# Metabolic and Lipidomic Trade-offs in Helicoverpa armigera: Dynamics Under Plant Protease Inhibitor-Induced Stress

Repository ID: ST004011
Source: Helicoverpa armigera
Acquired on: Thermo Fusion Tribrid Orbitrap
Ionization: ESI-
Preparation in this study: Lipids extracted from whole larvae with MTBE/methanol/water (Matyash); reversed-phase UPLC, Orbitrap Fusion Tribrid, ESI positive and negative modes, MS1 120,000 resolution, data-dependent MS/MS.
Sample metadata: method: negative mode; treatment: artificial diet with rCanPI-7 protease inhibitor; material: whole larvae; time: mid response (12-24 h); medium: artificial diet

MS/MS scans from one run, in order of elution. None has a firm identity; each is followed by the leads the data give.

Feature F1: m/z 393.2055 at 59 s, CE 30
78.9590 (100) <O3P->
96.9695 (24) <H2O4P->
155.8267 (11)
169.1416 (9)
187.0554 (10)
207.9114 (9)
250.0087 (9)
Assignment: Ion formula probably C18H34O7P-.

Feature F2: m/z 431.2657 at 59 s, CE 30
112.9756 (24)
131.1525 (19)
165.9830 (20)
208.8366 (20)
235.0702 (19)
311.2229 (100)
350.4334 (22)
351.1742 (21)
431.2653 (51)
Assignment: Ion formula probably C22H39O8-.

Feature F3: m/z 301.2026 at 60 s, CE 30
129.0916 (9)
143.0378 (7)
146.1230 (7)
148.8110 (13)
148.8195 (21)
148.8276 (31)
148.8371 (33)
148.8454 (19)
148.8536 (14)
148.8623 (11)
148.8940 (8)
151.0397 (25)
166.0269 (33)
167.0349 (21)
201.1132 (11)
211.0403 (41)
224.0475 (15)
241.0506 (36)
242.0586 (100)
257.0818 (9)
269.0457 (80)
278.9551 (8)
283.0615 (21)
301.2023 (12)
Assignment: Ion formula probably C16H29O5-. A better scan would help confirm this. The spectrum may be mixed.

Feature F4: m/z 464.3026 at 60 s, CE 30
89.0243 (3) <C3H5O3->
93.0515 (1)
135.0294 (1) <C4H7O5->
145.8300 (1)
154.0618 (2)
175.2271 (1)
258.2203 (1)
279.8225 (1)
327.2176 (1) <C18H31O5- loss of C8H11NO>
402.3000 (1) <C25H40NO3- loss of CH2O3>
464.3019 (100) <C26H42NO6- (precursor)>
Assignment: Tentatively glycocholic acid, CC(CCC(=O)NCC(=O)O)C1CCC2C3C(O)CC4CC(O)CCC4(C)C3CC(O)C12C or a related isomer (C26H43NO6, [M-H]-).
Structure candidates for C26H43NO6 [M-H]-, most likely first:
0.16 glycocholic acid, CC(CCC(=O)NCC(=O)O)C1CCC2C3C(O)CC4CC(O)CCC4(C)C3CC(O)C12C
0.06 glycohyocholic acid, CC(CCC(=O)NCC(=O)O)C1CCC2C3C(O)C(O)C4CC(O)CCC4(C)C3CCC12C
0.78 something else

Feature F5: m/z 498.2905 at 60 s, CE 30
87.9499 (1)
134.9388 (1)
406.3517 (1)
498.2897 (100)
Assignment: Ion formula probably C26H44NO6S-.

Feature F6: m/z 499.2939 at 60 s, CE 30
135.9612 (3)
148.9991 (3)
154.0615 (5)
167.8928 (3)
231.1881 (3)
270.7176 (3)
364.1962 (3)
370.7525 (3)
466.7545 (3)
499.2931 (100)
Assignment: Ion formula probably C26H44NO6S-. The selected precursor is its M+1 isotope peak.

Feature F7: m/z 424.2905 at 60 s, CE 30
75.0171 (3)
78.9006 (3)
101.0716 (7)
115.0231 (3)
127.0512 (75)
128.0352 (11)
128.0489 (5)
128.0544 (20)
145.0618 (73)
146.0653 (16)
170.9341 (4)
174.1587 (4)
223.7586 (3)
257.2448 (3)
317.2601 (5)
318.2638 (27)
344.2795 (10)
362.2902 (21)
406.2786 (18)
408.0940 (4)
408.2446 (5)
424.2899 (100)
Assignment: Ion C23H39N2O5-, likely [M-H]- of C23H40N2O5; structure open. The selected precursor is its M+1 isotope peak.

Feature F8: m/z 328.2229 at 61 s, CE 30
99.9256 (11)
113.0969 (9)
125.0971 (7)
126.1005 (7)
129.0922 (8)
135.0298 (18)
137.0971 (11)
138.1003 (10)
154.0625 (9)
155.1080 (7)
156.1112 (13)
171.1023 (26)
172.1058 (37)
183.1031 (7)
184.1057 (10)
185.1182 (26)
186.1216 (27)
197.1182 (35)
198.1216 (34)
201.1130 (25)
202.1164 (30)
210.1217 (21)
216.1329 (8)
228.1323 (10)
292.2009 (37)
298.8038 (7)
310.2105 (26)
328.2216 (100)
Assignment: Ion formula probably C18H31O5-. The selected precursor is its M+1 isotope peak.

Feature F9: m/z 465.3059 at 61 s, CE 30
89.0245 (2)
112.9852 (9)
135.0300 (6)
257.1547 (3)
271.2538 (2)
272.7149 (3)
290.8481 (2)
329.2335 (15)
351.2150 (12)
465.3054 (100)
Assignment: Ion formula probably C26H42NO6-. The selected precursor is its M+1 isotope peak.

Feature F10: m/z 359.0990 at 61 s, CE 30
75.9831 (11)
96.0816 (10)
151.0399 (100) <C8H7O3->
155.0647 (11)
162.0372 (10)
170.8023 (11)
313.2385 (12)
Assignment: Ion formula probably C15H19O10-. A better scan would help confirm this.
Structure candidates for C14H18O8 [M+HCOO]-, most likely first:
0.13 COC(=O)c1ccc(OC2OC(CO)C(O)C(O)C2O)cc1
0.03 COC(=O)c1ccccc1OC1OC(CO)C(O)C(O)C1O
0.84 something else

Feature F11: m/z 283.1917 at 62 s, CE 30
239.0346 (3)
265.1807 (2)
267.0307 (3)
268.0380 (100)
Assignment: Ion formula C16H27O4-; adduct and structure open. A better scan would help confirm this. Some main peaks are unassigned, so the spectrum may be mixed. The spectrum may be mixed.

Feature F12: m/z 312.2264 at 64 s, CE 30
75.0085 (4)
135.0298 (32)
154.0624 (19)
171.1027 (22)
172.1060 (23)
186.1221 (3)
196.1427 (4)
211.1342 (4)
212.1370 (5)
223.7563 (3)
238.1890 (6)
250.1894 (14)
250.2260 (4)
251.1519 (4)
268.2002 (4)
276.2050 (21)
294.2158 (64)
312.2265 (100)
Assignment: Ion formula C18H31O4-; adduct and structure open. The selected precursor is its M+1 isotope peak.

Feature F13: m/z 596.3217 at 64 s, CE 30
152.9956 (8) <C3H6O5P->
242.0800 (6) <C7H17NO6P->
271.7270 (6)
293.2126 (100) <C18H29O3->
330.1504 (7)
339.0623 (6)
356.2082 (6) <C18H30NO6->
360.9738 (6)
501.1429 (6)
547.5339 (6)
Assignment: Ion formula probably C27H51NO11P-.

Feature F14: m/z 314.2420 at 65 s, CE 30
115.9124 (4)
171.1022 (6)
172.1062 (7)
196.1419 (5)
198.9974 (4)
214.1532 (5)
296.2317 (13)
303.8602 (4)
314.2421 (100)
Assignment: Ion formula C18H33O4-; adduct and structure open. The selected precursor is its M+1 isotope peak.

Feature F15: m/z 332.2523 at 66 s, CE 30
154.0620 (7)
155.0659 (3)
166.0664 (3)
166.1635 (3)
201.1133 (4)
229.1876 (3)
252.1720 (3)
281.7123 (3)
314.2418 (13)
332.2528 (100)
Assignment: Ion formula C18H35O5-; adduct and structure open. The selected precursor is its M+1 isotope peak.

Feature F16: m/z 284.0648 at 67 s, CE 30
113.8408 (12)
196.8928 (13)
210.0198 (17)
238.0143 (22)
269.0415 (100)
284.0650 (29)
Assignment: Ion formula C16H11O5-; adduct and structure open. The selected precursor is its M+1 isotope peak. The spectrum may be mixed.

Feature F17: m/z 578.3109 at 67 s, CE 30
92.0875 (2)
224.0695 (4) <C7H15NO5P->
242.0802 (3)
244.0322 (2)
293.2124 (100) <C18H29O3->
307.2280 (7) <C19H31O3->
385.0705 (2)
453.1418 (2)
518.2892 (15) <C25H45NO8P- loss of C2H4O2>
Assignment: Tentatively the lipid LPC 18:3;O (C26H48NO8P, [M+HCOO]-).

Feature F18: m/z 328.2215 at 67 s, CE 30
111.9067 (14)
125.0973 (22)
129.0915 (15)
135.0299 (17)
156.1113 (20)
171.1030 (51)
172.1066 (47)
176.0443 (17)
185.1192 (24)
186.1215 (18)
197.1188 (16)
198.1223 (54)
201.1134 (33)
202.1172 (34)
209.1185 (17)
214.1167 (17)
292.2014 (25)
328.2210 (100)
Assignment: Ion formula C18H31O5-; adduct and structure open. The selected precursor is its M+1 isotope peak.

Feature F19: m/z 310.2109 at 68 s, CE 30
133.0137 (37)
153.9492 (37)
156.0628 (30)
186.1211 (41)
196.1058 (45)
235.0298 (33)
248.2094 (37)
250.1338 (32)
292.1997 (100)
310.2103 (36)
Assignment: Ion formula C18H29O4-; adduct and structure open. The selected precursor is its M+1 isotope peak.
